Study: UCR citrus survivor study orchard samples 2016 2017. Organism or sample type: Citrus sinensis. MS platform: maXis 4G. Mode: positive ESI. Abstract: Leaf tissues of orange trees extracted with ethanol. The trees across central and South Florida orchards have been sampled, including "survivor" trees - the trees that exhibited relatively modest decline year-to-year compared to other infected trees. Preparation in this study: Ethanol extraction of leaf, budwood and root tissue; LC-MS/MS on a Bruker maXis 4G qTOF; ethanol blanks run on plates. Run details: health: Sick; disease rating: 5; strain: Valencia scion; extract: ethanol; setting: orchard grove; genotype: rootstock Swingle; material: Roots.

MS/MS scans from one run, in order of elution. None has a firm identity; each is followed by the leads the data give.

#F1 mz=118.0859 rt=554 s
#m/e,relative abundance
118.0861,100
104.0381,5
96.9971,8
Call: Ion formula probably C5H12NO2+. This scan alone may not settle the call.

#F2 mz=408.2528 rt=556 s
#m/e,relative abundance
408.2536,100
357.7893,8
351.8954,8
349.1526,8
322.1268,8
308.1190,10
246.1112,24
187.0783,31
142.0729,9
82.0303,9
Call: Ion formula probably C26H34NO3+. This scan alone may not settle the call.

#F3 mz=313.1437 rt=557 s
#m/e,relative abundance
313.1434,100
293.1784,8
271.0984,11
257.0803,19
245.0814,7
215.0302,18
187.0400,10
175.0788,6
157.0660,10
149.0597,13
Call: Ion C19H21O4+, likely [M+H]+ of C19H20O4; structure open.

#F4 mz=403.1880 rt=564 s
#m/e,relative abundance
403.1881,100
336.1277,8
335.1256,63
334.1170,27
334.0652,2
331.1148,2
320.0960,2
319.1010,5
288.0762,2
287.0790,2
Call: Ion C24H28NaO4+, likely [M+Na]+ of C24H28O4; structure open. Class: Coumarins and derivatives. This ion alone may not settle the call.
Annotated peaks: 335.1256 C19H20NaO4+ (loss of C5H8); 403.1881 C24H28NaO4+ precursor

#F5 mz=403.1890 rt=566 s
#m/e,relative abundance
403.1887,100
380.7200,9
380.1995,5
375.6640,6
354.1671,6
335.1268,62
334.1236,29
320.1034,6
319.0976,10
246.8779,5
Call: Composition C24H28NaO4+; not identified further. This scan alone may not settle the call.

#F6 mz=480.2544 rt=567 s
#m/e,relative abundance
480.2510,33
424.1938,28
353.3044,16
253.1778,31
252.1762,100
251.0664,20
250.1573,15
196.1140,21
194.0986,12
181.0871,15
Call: Ion formula probably C32H34NO3+.
Annotated peaks: 181.0871 C10H13O3+; 250.1573 C18H20N+; 252.1762 C18H22N+; 424.1938 C28H26NO3+ (loss of C4H8); 480.2510 C32H34NO3+ precursor

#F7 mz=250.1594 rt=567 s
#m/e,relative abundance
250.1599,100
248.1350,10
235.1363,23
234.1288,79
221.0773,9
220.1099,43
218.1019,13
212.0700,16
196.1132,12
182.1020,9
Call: Ion C18H20N+, likely [M+H]+ of C18H19N; structure open.
Annotated peaks: 196.1132 C14H14N+ (loss of C4H6); 220.1099 C16H14N+ (loss of C2H6); 234.1288 C17H16N+ (loss of CH4); 250.1599 C18H20N+ precursor

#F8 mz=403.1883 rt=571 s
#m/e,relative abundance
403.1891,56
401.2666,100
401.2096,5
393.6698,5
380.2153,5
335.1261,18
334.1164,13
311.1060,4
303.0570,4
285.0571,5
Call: Ion formula probably C24H28NaO4+. This scan alone may not settle the call.

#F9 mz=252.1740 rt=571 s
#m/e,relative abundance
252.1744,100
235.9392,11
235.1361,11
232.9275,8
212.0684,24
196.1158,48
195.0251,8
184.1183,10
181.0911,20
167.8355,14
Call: Ion formula probably C18H22N+. This scan alone may not settle the call.

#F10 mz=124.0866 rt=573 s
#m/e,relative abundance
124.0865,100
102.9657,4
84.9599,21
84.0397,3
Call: Composition C6H10N3+; not identified further. This scan alone may not settle the call.

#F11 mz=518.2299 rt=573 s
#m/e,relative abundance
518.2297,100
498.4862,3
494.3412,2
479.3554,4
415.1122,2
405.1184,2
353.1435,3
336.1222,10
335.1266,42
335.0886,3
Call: Ion formula probably C32H33NNaO4+. This ion alone may not settle the call.

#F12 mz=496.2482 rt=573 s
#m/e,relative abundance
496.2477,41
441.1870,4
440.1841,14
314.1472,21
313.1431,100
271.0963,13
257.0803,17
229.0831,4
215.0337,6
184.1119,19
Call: Ion formula probably C32H34NO4+.
Annotated peaks: 184.1119 C13H14N+; 215.0337 C12H7O4+; 257.0803 C15H13O4+; 271.0963 C16H15O4+; 313.1431 C19H21O4+; 440.1841 C28H26NO4+ (loss of C4H8); 496.2477 C32H34NO4+ precursor

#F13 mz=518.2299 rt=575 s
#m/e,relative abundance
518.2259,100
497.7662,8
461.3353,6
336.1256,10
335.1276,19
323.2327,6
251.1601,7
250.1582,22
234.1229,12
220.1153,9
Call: Ion formula probably C32H33NNaO4+. This ion alone may not settle the call.

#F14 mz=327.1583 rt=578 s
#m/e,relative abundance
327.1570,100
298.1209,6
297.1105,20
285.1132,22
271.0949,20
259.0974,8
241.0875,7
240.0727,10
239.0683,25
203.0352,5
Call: Ion C20H23O4+, likely [M+H]+ of C20H22O4; structure open.
Annotated peaks: 203.0352 C11H7O4+; 239.0683 C15H11O3+ (loss of C5H12O); 241.0875 C15H13O3+ (loss of C5H10O); 259.0974 C15H15O4+ (loss of C5H8); 271.0949 C16H15O4+ (loss of C4H8); 285.1132 C17H17O4+ (loss of C3H6); 297.1105 C18H17O4+ (loss of C2H6); 327.1570 C20H23O4+ precursor
Candidates for C20H22O4 [M+H]+, with the chance of each: Dentatin, C=CC(C)(C)c1c2c(c(OC)c3ccc(=O)oc13)C=CC(C)(C)O2, p=23%; C=CC(C)(C)c1c(OC)c2c(c3ccc(=O)oc13)OC(C)(C)C=C2, p=7%; C=CCc1cc(O)c(O)c(-c2cc(CC=C)cc(OC)c2OC)c1, p=4%; none of these, p=66%

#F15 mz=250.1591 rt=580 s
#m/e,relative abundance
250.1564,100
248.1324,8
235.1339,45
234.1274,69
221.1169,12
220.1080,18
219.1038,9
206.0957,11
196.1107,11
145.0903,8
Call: Ion C18H20N+, likely [M+H]+ of C18H19N; structure open.
Annotated peaks: 196.1107 C14H14N+ (loss of C4H6); 206.0957 C15H12N+ (loss of C3H8); 234.1274 C17H16N+ (loss of CH4); 250.1564 C18H20N+ precursor
Candidates for C18H19N [M+H]+, with the chance of each: 3-ethyl-2-propylbenzo[h]quinoline, CCCc1nc2c(ccc3ccccc32)cc1CC, p=4%; 2,2,4-trimethyl-6-phenyl-1H-quinoline, CC1=CC(C)(C)Nc2ccc(-c3ccccc3)cc21, p=4%; 1-methyl-5-[(E)-1-phenylprop-1-en-2-yl]-2,3-dihydroindole, CC(=Cc1ccccc1)c1ccc2c(c1)CCN2C, p=3%; none of these, p=89%

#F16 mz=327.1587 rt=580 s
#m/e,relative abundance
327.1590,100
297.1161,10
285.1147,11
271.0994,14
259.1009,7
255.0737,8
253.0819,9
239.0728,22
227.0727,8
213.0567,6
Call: Ion formula probably C20H23O4+.

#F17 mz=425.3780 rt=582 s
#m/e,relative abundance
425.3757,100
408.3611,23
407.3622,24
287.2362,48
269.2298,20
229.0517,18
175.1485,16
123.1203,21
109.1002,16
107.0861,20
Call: Ion formula probably C30H49O+.

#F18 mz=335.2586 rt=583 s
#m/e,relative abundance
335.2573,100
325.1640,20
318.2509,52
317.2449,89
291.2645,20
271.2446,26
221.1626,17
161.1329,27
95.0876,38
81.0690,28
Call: Ion formula probably C21H35O3+.

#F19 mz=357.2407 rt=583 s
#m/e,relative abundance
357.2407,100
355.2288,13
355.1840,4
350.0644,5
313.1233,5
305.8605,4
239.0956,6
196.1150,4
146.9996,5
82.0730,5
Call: Ion formula probably C21H34NaO3+. This ion alone may not settle the call.

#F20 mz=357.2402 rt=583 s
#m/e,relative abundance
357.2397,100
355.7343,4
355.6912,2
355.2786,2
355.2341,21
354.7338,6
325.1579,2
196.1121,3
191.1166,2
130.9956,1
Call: Composition C21H34NaO3+; not identified further. This ion alone may not settle the call.

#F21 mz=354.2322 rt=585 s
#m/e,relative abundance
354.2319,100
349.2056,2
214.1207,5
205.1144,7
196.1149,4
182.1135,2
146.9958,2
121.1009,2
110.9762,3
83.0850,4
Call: Fragments with one fitting formula: 121.1009 C9H13+, 83.0850 C6H11+. Formula: undetermined. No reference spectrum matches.

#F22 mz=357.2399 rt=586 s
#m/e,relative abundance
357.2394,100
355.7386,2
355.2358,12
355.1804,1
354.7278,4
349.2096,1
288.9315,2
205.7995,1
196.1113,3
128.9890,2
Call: Composition C21H34NaO3+; not identified further. This ion alone may not settle the call.

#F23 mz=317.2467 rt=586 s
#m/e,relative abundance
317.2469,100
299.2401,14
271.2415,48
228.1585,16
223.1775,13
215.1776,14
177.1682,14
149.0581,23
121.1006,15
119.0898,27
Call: Composition C21H33O2+; not identified further.

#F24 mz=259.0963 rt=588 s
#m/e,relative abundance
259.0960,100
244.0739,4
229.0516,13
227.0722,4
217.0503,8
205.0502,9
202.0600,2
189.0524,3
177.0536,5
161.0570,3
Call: Composition C15H15O4+; not identified further. This scan alone may not settle the call.

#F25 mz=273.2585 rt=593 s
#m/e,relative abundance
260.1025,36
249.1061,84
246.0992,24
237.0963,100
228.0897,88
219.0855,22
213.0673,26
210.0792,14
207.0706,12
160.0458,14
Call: Composition C20H33+; not identified further. This scan alone may not settle the call. Some main peaks are unassigned, so the spectrum may be mixed.

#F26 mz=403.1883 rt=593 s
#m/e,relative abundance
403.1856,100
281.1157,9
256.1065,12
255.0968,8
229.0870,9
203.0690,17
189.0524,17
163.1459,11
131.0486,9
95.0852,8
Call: [M+Na]+ of C24H28O4; a weak lead is Clausarin, C=CC(C)(C)c1cc2c(O)c3c(c(C(C)(C)C=C)c2oc1=O)OC(C)(C)C=C3 or something close to it. This ion alone may not settle the call.
Annotated peaks: 95.0852 C7H11+; 131.0486 C9H7O+; 189.0524 C9H10NaO3+; 229.0870 C14H13O3+; 255.0968 C14H16NaO3+; 403.1856 C24H28NaO4+ precursor

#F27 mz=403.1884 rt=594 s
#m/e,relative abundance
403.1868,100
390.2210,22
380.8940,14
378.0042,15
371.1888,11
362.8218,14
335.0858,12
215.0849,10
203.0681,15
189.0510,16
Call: Ion formula probably C24H28NaO4+. This ion alone may not settle the call.

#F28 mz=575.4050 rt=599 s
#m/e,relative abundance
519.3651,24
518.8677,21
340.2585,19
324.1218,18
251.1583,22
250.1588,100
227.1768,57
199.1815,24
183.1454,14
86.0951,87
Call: Fragments with one fitting formula: 86.0951 C5H12N+. Tentative formulas, best first: C33H55N2O6+ 0.10. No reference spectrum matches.

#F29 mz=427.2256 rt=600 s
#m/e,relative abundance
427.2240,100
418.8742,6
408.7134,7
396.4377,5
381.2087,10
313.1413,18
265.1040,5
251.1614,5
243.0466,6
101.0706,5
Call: Fragments with one fitting formula: 101.0706 C4H9N2O+. Formula: undetermined. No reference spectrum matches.

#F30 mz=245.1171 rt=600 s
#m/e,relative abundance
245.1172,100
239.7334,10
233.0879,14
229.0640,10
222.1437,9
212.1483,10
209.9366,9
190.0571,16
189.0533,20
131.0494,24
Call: [M+H]+ of C15H16O3; a weak lead is Osthole, COc1ccc2ccc(=O)oc2c1CC=C(C)C or something close to it.

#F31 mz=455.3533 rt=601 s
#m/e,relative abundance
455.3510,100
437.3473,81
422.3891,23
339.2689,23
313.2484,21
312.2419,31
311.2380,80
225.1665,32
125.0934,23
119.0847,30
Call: Ion formula probably C30H47O3+.

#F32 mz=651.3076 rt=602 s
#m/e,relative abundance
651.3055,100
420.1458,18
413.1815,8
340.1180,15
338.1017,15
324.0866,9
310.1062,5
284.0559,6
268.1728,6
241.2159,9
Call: Formula: undetermined. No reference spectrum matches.

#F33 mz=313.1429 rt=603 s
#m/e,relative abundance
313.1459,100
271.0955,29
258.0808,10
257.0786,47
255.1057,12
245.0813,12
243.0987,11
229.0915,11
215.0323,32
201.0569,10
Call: Ion C19H21O4+, likely [M+H]+ of C19H20O4; structure open.
Annotated peaks: 215.0323 C12H7O4+ (loss of C7H14); 245.0813 C14H13O4+ (loss of C5H8); 257.0786 C15H13O4+ (loss of C4H8); 271.0955 C16H15O4+ (loss of C3H6); 313.1459 C19H21O4+ precursor
Candidates for C19H20O4 [M+H]+, with the chance of each: C=CC(C)(C)c1c2c(c(O)c3ccc(=O)oc13)C=CC(C)(C)O2, p=13%; none of these, p=87%

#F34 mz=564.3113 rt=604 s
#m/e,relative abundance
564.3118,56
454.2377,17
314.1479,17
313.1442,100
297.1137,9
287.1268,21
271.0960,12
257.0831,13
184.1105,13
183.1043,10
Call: Ion formula probably C37H42NO4+.
Annotated peaks: 184.1105 C13H14N+; 271.0960 C16H15O4+; 287.1268 C17H19O4+; 313.1442 C19H21O4+; 454.2377 C30H32NO3+; 564.3118 C37H42NO4+ precursor
